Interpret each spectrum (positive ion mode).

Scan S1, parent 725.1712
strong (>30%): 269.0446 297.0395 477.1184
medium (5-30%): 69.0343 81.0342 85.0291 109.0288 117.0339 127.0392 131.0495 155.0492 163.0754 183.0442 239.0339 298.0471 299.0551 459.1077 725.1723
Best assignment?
Tentative formulas, best first: C35H33O17+, score 0.86. The first would be C35H32O17 as [M+H]+. If C35H33O17+: assigned ions: 477.1184 C26H21O9+, 459.1077 C26H19O8+, 299.0551 C16H11O6+, 297.0395 C16H9O6+, 269.0446 C15H9O5+, 183.0442 C12H7O2+, 163.0754 C10H11O2+, 155.0492 C11H7O+, 131.0495 C9H7O+, 127.0392 C6H7O3+, 117.0339 C8H5O+, 109.0288 C6H5O2+, 85.0291 C4H5O2+, 81.0342 C5H5O+, 69.0343 C4H5O+. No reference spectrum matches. Collision energy 27.5.

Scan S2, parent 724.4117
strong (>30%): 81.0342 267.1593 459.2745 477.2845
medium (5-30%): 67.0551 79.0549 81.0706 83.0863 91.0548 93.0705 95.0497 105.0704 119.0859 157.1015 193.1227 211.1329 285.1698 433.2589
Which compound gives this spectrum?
Fragments with one fitting formula: 157.1015 C12H13+, 119.0859 C9H11+, 105.0704 C8H9+, 95.0497 C6H7O+, 93.0705 C7H9+. Formula: undetermined. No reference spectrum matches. Collision energy 27.5.

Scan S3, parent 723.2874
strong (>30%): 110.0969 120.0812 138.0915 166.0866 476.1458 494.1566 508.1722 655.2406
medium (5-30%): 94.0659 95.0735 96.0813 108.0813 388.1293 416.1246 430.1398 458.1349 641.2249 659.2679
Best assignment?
Fragments with one fitting formula: 166.0866 C9H12NO2+, 138.0915 C8H12NO+, 120.0812 C8H10N+, 110.0969 C7H12N+, 108.0813 C7H10N+, 96.0813 C6H10N+. Tentative formulas, best first: C36H43N4O12+, score 0.27. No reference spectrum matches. Collision energy 27.5.

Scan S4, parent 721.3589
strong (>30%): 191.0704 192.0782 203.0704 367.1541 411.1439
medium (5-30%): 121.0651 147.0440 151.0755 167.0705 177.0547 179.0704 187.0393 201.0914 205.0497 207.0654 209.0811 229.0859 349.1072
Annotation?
Tentative formulas, best first: C41H53O11+, score 0.66. The first would be C41H52O11 as [M+H]+. If C41H53O11+: fragment formulas: 411.1439 C23H23O7+, 367.1541 C22H23O5+, 349.1072 C21H17O5+, 229.0859 C14H13O3+, 209.0811 C11H13O4+, 207.0654 C11H11O4+, 205.0497 C11H9O4+, 203.0704 C12H11O3+, 201.0914 C13H13O2+, 191.0704 C11H11O3+, 187.0393 C11H7O3+, 179.0704 C10H11O3+, 177.0547 C10H9O3+, 167.0705 C9H11O3+, 151.0755 C9H11O2+, 147.0440 C9H7O2+, 121.0651 C8H9O+. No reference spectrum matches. Collision energy 27.5.

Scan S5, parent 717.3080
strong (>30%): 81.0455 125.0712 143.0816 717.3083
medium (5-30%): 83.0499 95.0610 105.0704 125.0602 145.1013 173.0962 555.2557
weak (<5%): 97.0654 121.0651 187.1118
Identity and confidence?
Precursor loses C6H10O5 to 555.2557. Fragments with one fitting formula: 145.1013 C11H13+, 143.0816 C6H11N2O2+, 125.0712 C6H9N2O+, 125.0602 C7H9O2+, 105.0704 C8H9+, 95.0610 C5H7N2+. Formula: undetermined. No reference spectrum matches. Collision energy 27.5.

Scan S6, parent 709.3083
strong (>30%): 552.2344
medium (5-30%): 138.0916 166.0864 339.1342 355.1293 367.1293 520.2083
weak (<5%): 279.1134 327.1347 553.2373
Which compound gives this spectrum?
Fragments with one fitting formula: 138.0916 C8H12NO+. Tentative formulas, best first: C36H45N4O11+, score 0.15. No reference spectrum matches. Collision energy 27.5.

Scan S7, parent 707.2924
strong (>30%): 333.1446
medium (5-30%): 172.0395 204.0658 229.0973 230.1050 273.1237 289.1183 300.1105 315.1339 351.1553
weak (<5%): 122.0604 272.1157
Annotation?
Tentative formulas, best first: C36H43N4O11+, score 0.09. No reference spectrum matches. Collision energy 27.5.

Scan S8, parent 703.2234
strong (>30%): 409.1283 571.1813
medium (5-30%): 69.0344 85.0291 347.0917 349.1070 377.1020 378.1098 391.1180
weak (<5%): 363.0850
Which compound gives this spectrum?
Tentatively C=C(COC1OC(COC2OCC(O)C(O)C2O)C(O)C(O)C1O)C1Cc2c(ccc3c(=O)c4c(oc23)COc2cc(OC)c(OC)cc2-4)O1 or a related isomer (C34H38O16, [M+H]+). Likely class: Isoflavonoids. Confidence 0.50. Collision energy 27.5.
Peak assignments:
m/z 69.0344 C4H5O+
m/z 85.0291 C4H5O2+
m/z 347.0917 C21H15O5+
m/z 349.1070 C21H17O5+
m/z 377.1020 C22H17O6+
m/z 378.1098 C22H18O6+•
m/z 391.1180 C23H19O6+
m/z 409.1283 C23H21O7+
m/z 571.1813 C29H31O12+
Candidates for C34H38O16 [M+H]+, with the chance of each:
C=C(COC1OC(COC2OCC(O)C(O)C2O)C(O)C(O)C1O)C1Cc2c(ccc3c(=O)c4c(oc23)COc2cc(OC)c(OC)cc2-4)O1 0.17
none of these 0.83

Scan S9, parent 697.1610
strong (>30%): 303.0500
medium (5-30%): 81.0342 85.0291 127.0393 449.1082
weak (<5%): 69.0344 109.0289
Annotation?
Tentatively Quercetin 3-(6''-malonylneohesperidoside), CC1OC(OC2C(Oc3c(-c4ccc(O)c(O)c4)oc4cc(O)cc(O)c4c3=O)OC(COC(=O)CC(=O)O)C(O)C2O)C(O)C(O)C1O or a related isomer (C30H32O19, [M+H]+). Likely class: Flavonoids. Confidence 0.53. Collision energy 27.5.
Peak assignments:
m/z 69.0344 C4H5O+
m/z 81.0342 C5H5O+
m/z 85.0291 C4H5O2+
m/z 109.0289 C6H5O2+
m/z 127.0393 C6H7O3+
m/z 303.0500 C15H11O7+
m/z 449.1082 C21H21O11+
Candidates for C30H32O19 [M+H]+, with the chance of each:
CC1OC(Oc2cc(O)c3c(=O)c(OC4OC(COC(=O)CC(=O)O)C(O)C(O)C4O)c(-c4ccc(O)c(O)c4)oc3c2)C(O)C(O)C1O 0.30
Quercetin 3-(6''-malonylneohesperidoside), CC1OC(OC2C(Oc3c(-c4ccc(O)c(O)c4)oc4cc(O)cc(O)c4c3=O)OC(COC(=O)CC(=O)O)C(O)C2O)C(O)C(O)C1O 0.24
none of these 0.46

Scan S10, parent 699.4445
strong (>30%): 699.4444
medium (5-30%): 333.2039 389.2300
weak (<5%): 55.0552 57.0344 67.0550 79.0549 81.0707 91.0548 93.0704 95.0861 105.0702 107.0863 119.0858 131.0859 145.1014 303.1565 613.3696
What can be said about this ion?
Fragments with one fitting formula: 145.1014 C11H13+, 131.0859 C10H11+, 119.0858 C9H11+, 105.0702 C8H9+, 93.0704 C7H9+. Formula: undetermined. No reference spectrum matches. Collision energy 27.5.

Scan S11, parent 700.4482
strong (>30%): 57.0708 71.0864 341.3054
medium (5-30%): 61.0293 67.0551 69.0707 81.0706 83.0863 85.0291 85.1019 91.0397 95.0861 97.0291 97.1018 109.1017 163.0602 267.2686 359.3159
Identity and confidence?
Ion formula probably C33H66NO14+. Collision energy 27.5.
Peak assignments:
m/z 57.0708 C4H9+
m/z 61.0293 C2H5O2+
m/z 67.0551 C5H7+
m/z 69.0707 C5H9+
m/z 71.0864 C5H11+
m/z 81.0706 C6H9+
m/z 83.0863 C6H11+
m/z 85.0291 C4H5O2+
m/z 85.1019 C6H13+
m/z 91.0397 C3H7O3+
m/z 95.0861 C7H11+
m/z 97.0291 C5H5O2+
m/z 97.1018 C7H13+
m/z 109.1017 C8H13+
m/z 163.0602 C6H11O5+
m/z 267.2686 C18H35O+
m/z 341.3054 C21H41O3+
m/z 359.3159 C21H43O4+

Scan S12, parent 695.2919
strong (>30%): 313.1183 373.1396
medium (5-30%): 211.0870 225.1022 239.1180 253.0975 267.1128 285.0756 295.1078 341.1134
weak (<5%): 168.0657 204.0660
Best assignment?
C35H43N4O11+; most likely C35H42N4O11 as [M+H]+. No structure assigned. Likely class: Tetrapyrroles and derivatives. Confidence 0.80. Collision energy 27.5.
Peak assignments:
m/z 168.0657 C8H10NO3+
m/z 204.0660 C11H10NO3+
m/z 211.0870 C13H11N2O+
m/z 225.1022 C14H13N2O+
m/z 239.1180 C15H15N2O+
m/z 253.0975 C15H13N2O2+
m/z 267.1128 C16H15N2O2+
m/z 285.0756 C16H13O5+
m/z 295.1078 C17H15N2O3+
m/z 313.1183 C17H17N2O4+
m/z 341.1134 C18H17N2O5+
m/z 373.1396 C19H21N2O6+

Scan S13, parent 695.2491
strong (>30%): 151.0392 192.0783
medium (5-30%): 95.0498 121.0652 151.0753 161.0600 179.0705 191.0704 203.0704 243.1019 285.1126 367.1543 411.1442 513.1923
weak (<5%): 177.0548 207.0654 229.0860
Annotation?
Ion formula probably C40H39O11+. Confidence 0.59. Collision energy 27.5.
Peak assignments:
m/z 95.0498 C6H7O+
m/z 121.0652 C8H9O+
m/z 151.0392 C8H7O3+
m/z 151.0753 C9H11O2+
m/z 161.0600 C10H9O2+
m/z 177.0548 C10H9O3+
m/z 179.0705 C10H11O3+
m/z 191.0704 C11H11O3+
m/z 192.0783 C11H12O3+•
m/z 203.0704 C12H11O3+
m/z 207.0654 C11H11O4+
m/z 229.0860 C14H13O3+
m/z 243.1019 C15H15O3+
m/z 285.1126 C17H17O4+
m/z 367.1543 C22H23O5+
m/z 411.1442 C23H23O7+
m/z 513.1923 C31H29O7+

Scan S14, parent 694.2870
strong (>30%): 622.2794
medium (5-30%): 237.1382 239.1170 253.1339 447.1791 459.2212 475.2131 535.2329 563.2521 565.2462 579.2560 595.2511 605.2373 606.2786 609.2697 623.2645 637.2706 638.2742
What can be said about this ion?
Formula: undetermined. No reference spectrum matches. Collision energy 27.5.

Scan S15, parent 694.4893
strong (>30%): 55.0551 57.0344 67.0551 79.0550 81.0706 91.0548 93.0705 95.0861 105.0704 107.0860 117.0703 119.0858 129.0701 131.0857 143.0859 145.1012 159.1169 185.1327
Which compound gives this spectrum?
Fragments with one fitting formula: 159.1169 C12H15+, 145.1012 C11H13+, 143.0859 C11H11+, 131.0857 C10H11+, 129.0701 C10H9+, 119.0858 C9H11+, 117.0703 C9H9+, 107.0860 C8H11+, 105.0704 C8H9+. Formula: undetermined. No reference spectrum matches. Collision energy 27.5.

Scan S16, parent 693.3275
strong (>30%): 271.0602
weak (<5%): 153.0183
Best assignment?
Tentative formulas, best first: C39H49O11+, score 0.71. The first would be C39H48O11 as [M+H]+. If C39H49O11+: fragment formulas: 271.0602 C15H11O5+, 153.0183 C7H5O4+. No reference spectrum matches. Collision energy 27.5.

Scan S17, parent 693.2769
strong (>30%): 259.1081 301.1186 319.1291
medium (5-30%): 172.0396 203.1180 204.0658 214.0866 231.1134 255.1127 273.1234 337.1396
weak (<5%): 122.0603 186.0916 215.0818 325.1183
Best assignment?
Ion formula probably C35H41N4O11+. Confidence 0.71. Collision energy 27.5.
Peak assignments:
m/z 122.0603 C7H8NO+
m/z 172.0396 C10H6NO2+
m/z 186.0916 C12H12NO+
m/z 203.1180 C12H15N2O+
m/z 204.0658 C11H10NO3+
m/z 214.0866 C13H12NO2+
m/z 215.0818 C12H11N2O2+
m/z 231.1134 C13H15N2O2+
m/z 255.1127 C15H15N2O2+
m/z 259.1081 C14H15N2O3+
m/z 273.1234 C15H17N2O3+
m/z 301.1186 C16H17N2O4+
m/z 319.1291 C16H19N2O5+
m/z 325.1183 C18H17N2O4+
m/z 337.1396 C16H21N2O6+

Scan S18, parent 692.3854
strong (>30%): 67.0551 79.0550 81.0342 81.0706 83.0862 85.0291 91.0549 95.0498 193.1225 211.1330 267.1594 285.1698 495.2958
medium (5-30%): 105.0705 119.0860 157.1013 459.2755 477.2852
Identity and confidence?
Tentatively the lipid MGDG 24:4;O4 (C33H54O14, [M+NH4]+). Confidence 0.56. Collision energy 27.5.
Peak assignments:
m/z 67.0551 C5H7+
m/z 79.0550 C6H7+
m/z 81.0342 C5H5O+
m/z 81.0706 C6H9+
m/z 83.0862 C6H11+
m/z 85.0291 C4H5O2+
m/z 91.0549 C7H7+
m/z 95.0498 C6H7O+
m/z 105.0705 C8H9+
m/z 119.0860 C9H11+
m/z 157.1013 C12H13+
m/z 193.1225 C12H17O2+
m/z 211.1330 C12H19O3+
m/z 267.1594 C15H23O4+
m/z 285.1698 C15H25O5+
m/z 495.2958 C27H43O8+

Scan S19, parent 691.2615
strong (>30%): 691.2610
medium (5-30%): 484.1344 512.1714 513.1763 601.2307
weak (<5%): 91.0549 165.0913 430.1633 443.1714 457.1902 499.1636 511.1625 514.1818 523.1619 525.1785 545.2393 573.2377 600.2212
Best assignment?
Fragments with one fitting formula: 165.0913 C10H13O2+. Tentative formulas, best first: C35H39N4O11+, score 0.27. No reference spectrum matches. Collision energy 27.5.

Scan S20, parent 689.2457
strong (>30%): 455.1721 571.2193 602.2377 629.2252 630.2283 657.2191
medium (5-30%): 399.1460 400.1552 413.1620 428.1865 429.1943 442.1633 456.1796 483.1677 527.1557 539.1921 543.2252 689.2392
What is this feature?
Precursor loses CH4O to 657.2191, C2H4O2 to 629.2252. Tentative formulas, best first: C35H37N4O11+, score 0.13. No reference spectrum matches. Collision energy 27.5.

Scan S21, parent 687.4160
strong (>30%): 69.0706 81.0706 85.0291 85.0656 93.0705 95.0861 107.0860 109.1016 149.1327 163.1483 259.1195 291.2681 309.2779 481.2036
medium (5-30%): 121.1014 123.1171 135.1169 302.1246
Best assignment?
C32H63O15+; most likely C32H62O15 as [M+H]+. No structure assigned. Confidence 0.78. Collision energy 27.5.
Peak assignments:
m/z 69.0706 C5H9+
m/z 81.0706 C6H9+
m/z 85.0291 C4H5O2+
m/z 85.0656 C5H9O+
m/z 93.0705 C7H9+
m/z 95.0861 C7H11+
m/z 107.0860 C8H11+
m/z 109.1016 C8H13+
m/z 121.1014 C9H13+
m/z 123.1171 C9H15+
m/z 135.1169 C10H15+
m/z 149.1327 C11H17+
m/z 163.1483 C12H19+
m/z 291.2681 C20H35O+

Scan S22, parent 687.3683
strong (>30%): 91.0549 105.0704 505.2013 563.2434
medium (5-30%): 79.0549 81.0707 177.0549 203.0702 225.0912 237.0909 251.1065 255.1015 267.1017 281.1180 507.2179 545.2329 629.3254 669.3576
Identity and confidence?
Precursor loses H2O to 669.3576. Fragments with one fitting formula: 105.0704 C8H9+. Formula: undetermined. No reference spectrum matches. Collision energy 27.5.

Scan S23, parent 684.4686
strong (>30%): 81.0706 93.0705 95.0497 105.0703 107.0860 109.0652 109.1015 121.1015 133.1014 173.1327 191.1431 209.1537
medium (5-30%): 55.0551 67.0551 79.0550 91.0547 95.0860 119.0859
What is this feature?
Tentative formulas, best first: C37H66NO10+, score 0.60. If C37H66NO10+: assigned ions: 209.1537 C13H21O2+, 191.1431 C13H19O+, 173.1327 C13H17+, 133.1014 C10H13+, 121.1015 C9H13+, 119.0859 C9H11+, 109.1015 C8H13+, 109.0652 C7H9O+, 107.0860 C8H11+, 105.0703 C8H9+, 95.0860 C7H11+, 95.0497 C6H7O+, 93.0705 C7H9+, 91.0547 C7H7+, 81.0706 C6H9+, 79.0550 C6H7+, 67.0551 C5H7+, 55.0551 C4H7+. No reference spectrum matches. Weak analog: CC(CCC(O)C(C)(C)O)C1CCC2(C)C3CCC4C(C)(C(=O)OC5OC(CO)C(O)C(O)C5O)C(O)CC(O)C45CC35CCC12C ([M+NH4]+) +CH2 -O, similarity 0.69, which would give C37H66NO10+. Collision energy 27.5.

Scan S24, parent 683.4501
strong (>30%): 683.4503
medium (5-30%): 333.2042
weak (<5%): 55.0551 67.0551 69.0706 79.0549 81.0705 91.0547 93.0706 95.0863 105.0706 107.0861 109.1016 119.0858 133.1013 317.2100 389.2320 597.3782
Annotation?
C39H64NaO8+; most likely C39H64O8 as [M+Na]+. No structure assigned. Confidence 0.90. Collision energy 27.5.
Peak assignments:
m/z 55.0551 C4H7+
m/z 67.0551 C5H7+
m/z 69.0706 C5H9+
m/z 79.0549 C6H7+
m/z 81.0705 C6H9+
m/z 91.0547 C7H7+
m/z 93.0706 C7H9+
m/z 95.0863 C7H11+
m/z 105.0706 C8H9+
m/z 107.0861 C8H11+
m/z 109.1016 C8H13+
m/z 119.0858 C9H11+
m/z 133.1013 C10H13+
m/z 317.2100 C18H30NaO3+
m/z 333.2042 C18H30NaO4+
m/z 389.2320 C23H33O5+
m/z 683.4503 C39H64NaO8+ precursor

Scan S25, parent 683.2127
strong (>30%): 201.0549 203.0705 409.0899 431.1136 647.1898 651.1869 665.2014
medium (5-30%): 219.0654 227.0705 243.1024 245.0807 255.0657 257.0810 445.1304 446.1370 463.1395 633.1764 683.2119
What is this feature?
Precursor loses H2O to 665.2014, CH4O to 651.1869. Formula: undetermined. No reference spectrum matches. Collision energy 27.5.

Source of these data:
Organism listed for the study: Amorpha fruticosa
MS platform: Q Exactive
Title: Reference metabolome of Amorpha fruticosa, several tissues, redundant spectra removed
